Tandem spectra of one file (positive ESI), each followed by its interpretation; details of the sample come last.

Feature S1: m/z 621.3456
m/z 621.3462,100 C28H54NaO13+ (precursor);563.3408,42 C26H52NaO11+ (loss of C2H2O2);505.3340,11 C24H50NaO9+;69.0367,7;303.3319,7;245.0429,6;57.0277,5;196.8522,5;451.6988,5;331.0091,5.
What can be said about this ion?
C28H54NaO13+; most likely C28H54O13 as [M+Na]+. No structure assigned. This ion alone may not settle the call. It comes off at 456 s.

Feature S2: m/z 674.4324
m/z 59.0498,100 C3H7O+;117.0549,79 C5H9O3+;73.0290,17 C3H5O2+;131.0710,10 C6H11O3+;221.1039,4.
Annotation?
Ion formula probably C31H64NO14+. It comes off at 492 s.

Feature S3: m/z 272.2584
m/z 272.2583,100 C16H34NO2+ (precursor);104.0709,35 C4H10NO2+;58.0659,33 C3H8N+;57.0705,16 C4H9+;71.0860,5 C5H11+;101.1031,3;89.9106,3;85.1019,3 C6H13+;50.8943,3.
Which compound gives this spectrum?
[M+H]+ of C16H33NO2; probably 2-(Dodecyldimethylammonio)acetate, CCCCCCCCCCCC[N+](C)(C)CC(=O)[O-] or a near isomer. Likely class: Carboxylic acids and derivatives. It comes off at 486 s.
Possible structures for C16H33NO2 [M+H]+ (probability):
2-(Dodecyldimethylammonio)acetate, CCCCCCCCCCCC[N+](C)(C)CC(=O)[O-], p=0.82
not listed, p=0.18

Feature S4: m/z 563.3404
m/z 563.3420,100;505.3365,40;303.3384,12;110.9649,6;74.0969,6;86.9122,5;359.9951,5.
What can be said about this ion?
C26H52NaO11+; most likely C26H52O11 as [M+Na]+. No structure assigned. This ion alone may not settle the call. It comes off at 439 s.

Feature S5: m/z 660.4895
m/z 59.0498,100 C3H7O+;117.0912,15 C6H13O2+;303.3317,10;103.0756,9 C5H11O2+;57.0344,6 C3H5O+;285.3410,5;595.9667,4.
Which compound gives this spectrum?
Ion formula probably C32H70NO12+. It comes off at 500 s.
Possible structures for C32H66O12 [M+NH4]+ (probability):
CC(O)COC(C)COC(C)COC(C)COC(C)COC(C)COC(C)COC(C)COC(C)COC(C)COCCO (in silico), p=0.10
CCOCC(O)COC(C)COC(C)COC(C)COC(C)COC(C)COC(C)COC(C)COC(C)COC(C)CO, p=0.08
CC(CO)OCC(C)OCC(C)OCC(C)OCC(C)OCC(C)OCC(C)OCC(C)OCC(C)OCC(C)OCCO (in silico), p=0.04
not listed, p=0.78

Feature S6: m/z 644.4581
m/z 87.0446,100 C4H7O2+;59.0499,70 C3H7O+;131.0704,35 C6H11O3+;89.0602,10 C4H9O2+;117.0910,10 C6H13O2+;219.7839,9;103.0757,8 C5H11O2+;145.0861,7 C7H13O3+.
What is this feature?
Ion formula probably C31H66NO12+. It comes off at 509 s.

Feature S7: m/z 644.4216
m/z 59.0498,100 C3H7O+;131.0704,68 C6H11O3+;103.0757,15 C5H11O2+;89.0599,9 C4H9O2+;117.0911,7 C6H13O2+;101.0599,7 C5H9O2+;87.0445,5 C4H7O2+;410.2127,4;133.0862,4 C6H13O3+.
Identity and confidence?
C30H62NO13+; most likely C30H58O13 as [M+NH4]+. No structure assigned. It comes off at 501 s.

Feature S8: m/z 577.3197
m/z 577.3195,100 C26H50NaO12+ (precursor);505.2979,88 C23H46NaO10+ (loss of C3H4O2);447.2939,47 C21H44NaO8+;519.3126,7;303.3200,6;74.0969,4;331.1709,4;215.0855,4 C17H11+.
Best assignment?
C26H50NaO12+; most likely C26H50O12 as [M+Na]+. No structure assigned. It comes off at 451 s.
Possible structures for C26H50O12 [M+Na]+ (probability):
CCCCCCC(=O)OCCOCCOCCOCCOCCOCCOCCOCCOCCC(=O)O, p=0.10
CCCCCCCC(=O)OCCOCCOCCOCCOCCOCCOCCOCCOCC(=O)O, p=0.03
not listed, p=0.87

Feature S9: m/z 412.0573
m/z 412.0571,100 C17H13F3N3O4S+ (precursor);392.0516,38 C17H12F2N3O4S+ (loss of HF);217.0206,30;333.0847,21 C17H12F3N2O2+ (loss of HNO2S);74.0969,13;216.9952,9;303.3457,8;312.0705,7 C17H10F2N2O2+•;303.3141,6;313.0785,6 C17H11F2N2O2+ (loss of H2FNO2S).
Best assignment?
[M+H]+ of C17H12F3N3O4S; best candidate, uncertain: Carboxylic acid celecoxib, NS(=O)(=O)c1ccc(-n2nc(C(F)(F)F)cc2-c2ccc(C(=O)O)cc2)cc1. Likely class: Azoles. It comes off at 483 s.
Possible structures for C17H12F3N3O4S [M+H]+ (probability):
Carboxylic acid celecoxib, NS(=O)(=O)c1ccc(-n2nc(C(F)(F)F)cc2-c2ccc(C(=O)O)cc2)cc1, p=0.52
not listed, p=0.48

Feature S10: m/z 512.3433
m/z 59.0498,100 C3H7O+;131.0704,69 C6H11O3+;103.0759,20 C5H11O2+;218.1600,14;115.0755,7 C6H11O2+;117.0909,5 C6H13O2+;74.0970,5;57.0342,4 C3H5O+.
Which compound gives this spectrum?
Ion formula probably C24H50NO10+. It comes off at 444 s.

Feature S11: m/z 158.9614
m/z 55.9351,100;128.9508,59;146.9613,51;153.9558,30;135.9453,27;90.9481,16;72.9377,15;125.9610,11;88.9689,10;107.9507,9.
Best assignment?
Likely inorganic or metal-containing ion. It comes off at 460 s.

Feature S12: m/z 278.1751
m/z 193.1223,100 C12H17O2+ (loss of C4H7NO);86.0606,22 C4H8NO+;112.0760,12 C6H10NO+;57.0706,11 C4H9+.
Identity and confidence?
C16H24NO3+; most likely C16H23NO3 as [M+H]+. No structure assigned. It comes off at 460 s.

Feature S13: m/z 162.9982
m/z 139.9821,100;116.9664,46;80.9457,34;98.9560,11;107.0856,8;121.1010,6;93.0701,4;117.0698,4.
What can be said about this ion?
Likely inorganic or metal-containing ion. This scan alone may not settle the call. It comes off at 465 s.

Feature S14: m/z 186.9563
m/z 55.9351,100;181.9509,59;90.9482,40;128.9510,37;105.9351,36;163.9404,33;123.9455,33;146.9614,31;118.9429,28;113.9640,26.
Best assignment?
Likely inorganic or metal-containing ion. It comes off at 481 s.

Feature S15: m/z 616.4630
m/z 59.0498,100 C3H7O+;117.0914,18 C6H13O2+;57.0340,10 C3H5O+;175.1327,5 C9H19O3+.
What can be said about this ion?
[M+NH4]+ of C30H62O11, probably PPG (10), CC(O)COC(C)COC(C)COC(C)COC(C)COC(C)COC(C)COC(C)COC(C)COC(C)CO. Likely class: Organooxygen compounds. It comes off at 504 s.
Possible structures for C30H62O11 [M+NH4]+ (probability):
PPG (10), CC(O)COC(C)COC(C)COC(C)COC(C)COC(C)COC(C)COC(C)COC(C)COC(C)CO, p=0.81
CC(O)COC(C)COC(C)COC(C)COC(C)COCC(C)OCC(C)OCC(C)OCC(C)OCC(C)O, p=0.06
not listed, p=0.13

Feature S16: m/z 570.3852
m/z 59.0498,100 C3H7O+;131.0704,71 C6H11O3+;103.0756,20 C5H11O2+;74.0969,12;105.9005,7;117.0911,6 C6H13O2+;503.6756,6;134.0203,6;159.0832,6.
Best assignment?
Ion formula probably C27H56NO11+. It comes off at 482 s.

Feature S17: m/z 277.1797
m/z 235.1691,100 C15H23O2+ (loss of C2H2O);277.1800,53 C17H25O3+ (precursor);57.0705,28 C4H9+;179.1060,16 C11H15O2+ (loss of C6H10O);231.1374,14 C15H19O2+ (loss of C2H6O);259.1317,9;203.1064,5 C13H15O2+ (loss of C4H10O).
What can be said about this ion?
C17H25O3+; most likely C17H24O3 as [M+H]+. No structure assigned. It comes off at 504 s.
Possible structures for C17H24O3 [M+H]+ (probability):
(2,6-ditert-butyl-4-formylphenyl) acetate, CC(=O)Oc1c(C(C)(C)C)cc(C=O)cc1C(C)(C)C, p=0.20
(2,4-ditert-butyl-6-formylphenyl) acetate, CC(=O)Oc1c(C=O)cc(C(C)(C)C)cc1C(C)(C)C, p=0.05
(3,6-ditert-butyl-2-formylphenyl) acetate, CC(=O)Oc1c(C(C)(C)C)ccc(C(C)(C)C)c1C=O, p=0.03
CC(=O)OC=C1C=C(C(C)(C)C)C(=O)C(C(C)(C)C)=C1, p=0.03
not listed, p=0.69

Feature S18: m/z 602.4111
m/z 59.0498,100 C3H7O+;117.0547,38 C5H9O3+;103.0392,21 C4H7O3+;74.0971,12;117.0912,11 C6H13O2+;87.0446,5 C4H7O2+;128.9339,5;116.9572,5.
What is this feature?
C28H60NO12+; most likely C28H56O12 as [M+NH4]+. No structure assigned. It comes off at 438 s.
Possible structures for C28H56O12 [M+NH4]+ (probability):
CCCCOCCOCCOCCOCCOCCOCCOCCOCCOCCOCC(=O)OC(C)(C)C, p=0.06
CCCCCCCOCCOCCOCCOCCOCCOCCOCCOCCOCCOCC(=O)OC, p=0.05
not listed, p=0.89

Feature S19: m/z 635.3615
m/z 635.3620,100 C29H56NaO13+ (precursor);563.3397,64 C26H52NaO11+ (loss of C3H4O2);505.3344,39 C24H50NaO9+;219.0948,27;303.3367,8;389.2115,7;577.3463,7;473.7032,6;80.0210,6;53.9341,6.
Annotation?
C29H56NaO13+; most likely C29H56O13 as [M+Na]+. No structure assigned. This ion alone may not settle the call. It comes off at 489 s.

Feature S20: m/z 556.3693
m/z 59.0498,100 C3H7O+;117.0549,77 C5H9O3+;218.9054,16;115.0758,9 C6H11O2+;74.0969,9;131.0701,8 C6H11O3+;89.0601,8 C4H9O2+;303.3439,6;257.0850,4.
What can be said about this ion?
C26H54NO11+; most likely C26H50O11 as [M+NH4]+. No structure assigned. It comes off at 451 s.

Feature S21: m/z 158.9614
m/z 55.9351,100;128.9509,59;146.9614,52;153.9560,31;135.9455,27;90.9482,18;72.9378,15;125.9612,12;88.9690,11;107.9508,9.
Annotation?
Likely inorganic or metal-containing ion. It comes off at 495 s.

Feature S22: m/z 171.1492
m/z 89.0714,100 C3H9N2O+ (loss of C6H10);72.0450,89 C3H6NO+ (loss of C6H13N);171.1493,83 C9H19N2O+ (precursor);83.0860,27 C6H11+ (loss of C3H8N2O);55.0549,9 C4H7+;148.9768,8;69.0704,4 C5H9+.
What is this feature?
C9H19N2O+; most likely C9H18N2O as [M+H]+. No structure assigned. It comes off at 464 s.
Possible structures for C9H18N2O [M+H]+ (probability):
3-Cyclohexyl-1,1-dimethylurea, CN(C)C(=O)NC1CCCCC1, p=0.24
not listed, p=0.76

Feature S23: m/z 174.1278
m/z 174.1277,100 C12H16N+ (precursor);132.0808,30 C9H10N+ (loss of C3H6);159.1038,11 C11H13N+•;118.0653,7 C8H8N+ (loss of C4H8);145.0883,7 C10H11N+•;144.0808,4 C10H10N+ (loss of C2H6);57.0707,2 C4H9+;88.0222,2.
Annotation?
[M+H]+ of C12H15N, probably 2,2,4-Trimethyl-1,2-dihydroquinoline, CC1=CC(C)(C)Nc2ccccc21. Likely class: Quinolines and derivatives. This scan alone may not settle the call. It comes off at 453 s.
Possible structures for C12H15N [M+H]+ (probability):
2,2,4-Trimethyl-1,2-dihydroquinoline, CC1=CC(C)(C)Nc2ccccc21, p=0.82
not listed, p=0.18

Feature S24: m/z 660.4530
m/z 59.0498,100 C3H7O+;117.0549,53 C5H9O3+;117.0913,21 C6H13O2+;103.0391,16 C4H7O3+;219.8370,13;219.8127,12;117.0640,8;541.7585,7;627.9441,6;523.9893,6.
Best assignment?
C31H66NO13+; most likely C31H62O13 as [M+NH4]+. No structure assigned. It comes off at 475 s.
Possible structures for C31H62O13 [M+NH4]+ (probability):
CCCCCCCCOCCOCCOCCOCCOCCOCCOCCOCCOCCOCCOCC(=O)OC, p=0.18
not listed, p=0.82

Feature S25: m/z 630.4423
m/z 87.0445,100 C4H7O2+;59.0498,40 C3H7O+;73.0290,28 C3H5O2+;131.0705,21 C6H11O3+;117.0546,11 C5H9O3+;113.0596,5 C6H9O2+;117.0909,5 C6H13O2+.
Annotation?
C30H64NO12+; most likely C30H60O12 as [M+NH4]+. No structure assigned. It comes off at 474 s.
Possible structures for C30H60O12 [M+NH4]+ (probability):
CC(O)COC(C)COC(C)COC(C)COC(C)COC(C)COC(C)COC(C)COC(C)COCCC(=O)O, p=0.06
CCCCCCCCOCCOCCOCCOCCOCCOCCOCCOCCOCCOCCC(=O)OC, p=0.05
not listed, p=0.89

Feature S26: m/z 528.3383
m/z 59.0499,100 C3H7O+;131.0704,85 C6H11O3+;103.0756,19 C5H11O2+;74.0970,9;117.0907,9 C6H13O2+;303.3395,7;168.0276,6;269.9393,5;293.6835,5;57.0341,5 C3H5O+.
Identity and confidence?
C24H50NO11+; most likely C24H46O11 as [M+NH4]+. No structure assigned. It comes off at 457 s.

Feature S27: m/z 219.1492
m/z 94.0656,100 C6H8N+;219.1486,67 C13H19N2O+ (precursor);137.0712,51 C7H9N2O+ (loss of C6H10);83.0858,12 C6H11+;203.1424,9;145.1010,7 C11H13+ (loss of C2H6N2O);55.0549,7 C4H7+;119.0853,7 C9H11+;159.1163,6 C12H15+ (loss of CH4N2O);201.1648,5.
What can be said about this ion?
[M+H]+ of C13H18N2O, probably 1-cyclohexyl-3-phenylurea, O=C(Nc1ccccc1)NC1CCCCC1. Likely class: Benzene and substituted derivatives. It comes off at 468 s.
Possible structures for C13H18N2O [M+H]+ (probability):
1-cyclohexyl-3-phenylurea, O=C(Nc1ccccc1)NC1CCCCC1, p=0.74
not listed, p=0.26

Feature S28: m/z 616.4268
m/z 59.0498,100 C3H7O+;117.0548,21 C5H9O3+;117.0913,17 C6H13O2+;175.1326,6 C9H19O3+;57.0342,5 C3H5O+.
What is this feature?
C29H62NO12+; most likely C29H58O12 as [M+NH4]+. No structure assigned. It comes off at 480 s.
Possible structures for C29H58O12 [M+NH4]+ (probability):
CC(O)COC(C)COC(C)COC(C)COC(C)COC(C)COC(C)COC(C)COC(C)COCC(=O)O (in silico), p=0.14
CC(CO)OCC(C)OCC(C)OCC(C)OCC(C)OCC(C)OCC(C)OCC(C)OCC(C)OCC(=O)O (in silico), p=0.04
not listed, p=0.82

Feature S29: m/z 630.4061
m/z 59.0498,100 C3H7O+;131.0704,72 C6H11O3+;103.0757,17 C5H11O2+;73.0291,14 C3H5O2+;217.2610,8;117.0914,6 C6H13O2+;117.0550,5 C5H9O3+.
Annotation?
C29H60NO13+; most likely C29H56O13 as [M+NH4]+. No structure assigned. It comes off at 487 s.

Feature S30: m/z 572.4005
m/z 87.0446,100 C4H7O2+;59.0498,49 C3H7O+;73.0290,26 C3H5O2+;117.0549,19 C5H9O3+;131.0702,18 C6H11O3+;145.0852,7 C7H13O3+;127.0750,6 C7H11O2+;74.0969,5;57.0341,4 C3H5O+;117.0916,4 C6H13O2+.
Identity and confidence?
C27H58NO11+; most likely C27H54O11 as [M+NH4]+. No structure assigned. It comes off at 437 s.
Possible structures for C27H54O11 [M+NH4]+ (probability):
CCCCCCCOCCOCCOCCOCCOCCOCCOCCOCCOCCC(=O)OC, p=0.05
CC(O)COC(C)COC(C)COC(C)C(=O)OC(C)COC(C)COC(C)COC(C)COC(C)CO, p=0.04
CCCCCCOCCOCCOCCOCCOCCOCCOCCOCCOCCC(=O)OCC, p=0.03
CC(O)COC(C)COC(C)COC(C)COC(C)COC(C)COC(C)COC(C)COCCC(=O)O, p=0.03
not listed, p=0.85

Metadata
Source given for the study: environmental samples
Mass spectrometer: Q Exactive HF
Preparation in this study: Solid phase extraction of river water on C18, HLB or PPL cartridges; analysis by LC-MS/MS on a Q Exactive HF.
Sample: extract: HLB solid phase extraction; material: river water dissolved organic matter
Project: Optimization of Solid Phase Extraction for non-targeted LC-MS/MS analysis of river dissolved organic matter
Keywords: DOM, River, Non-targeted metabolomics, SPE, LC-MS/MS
